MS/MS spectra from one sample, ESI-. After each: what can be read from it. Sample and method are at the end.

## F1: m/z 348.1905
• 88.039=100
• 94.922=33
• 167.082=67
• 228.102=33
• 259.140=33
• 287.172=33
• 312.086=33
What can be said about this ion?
Tentative composition C18H26N3O4-. A better scan would help confirm this. Much of the strong signal is not assigned to this ion. RT = 204 s

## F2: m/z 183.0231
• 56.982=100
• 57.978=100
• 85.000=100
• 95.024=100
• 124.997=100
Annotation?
Tentative composition C7H7N2O2S-. Another ion of the same compound would help confirm this. Estimated probability 0.79. RT = 204 s.
Fragment ions: 56.982 = C2HS-; 95.024 = C4H3N2O-

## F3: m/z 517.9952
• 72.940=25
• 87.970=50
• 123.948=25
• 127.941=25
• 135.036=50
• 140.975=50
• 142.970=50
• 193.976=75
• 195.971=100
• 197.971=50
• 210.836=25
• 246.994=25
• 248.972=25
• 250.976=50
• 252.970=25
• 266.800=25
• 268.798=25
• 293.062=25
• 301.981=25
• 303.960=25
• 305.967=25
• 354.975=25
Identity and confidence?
Likely inorganic or metal-containing ion. Estimated probability 0.65. The spectrum may be mixed. RT = 207 s

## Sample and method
Source: Homo sapiens
Instrument: ABI Sciex 6600 TripleTOF
Genotype: circLARP2 knockout
Material: Cultured cells
Strain: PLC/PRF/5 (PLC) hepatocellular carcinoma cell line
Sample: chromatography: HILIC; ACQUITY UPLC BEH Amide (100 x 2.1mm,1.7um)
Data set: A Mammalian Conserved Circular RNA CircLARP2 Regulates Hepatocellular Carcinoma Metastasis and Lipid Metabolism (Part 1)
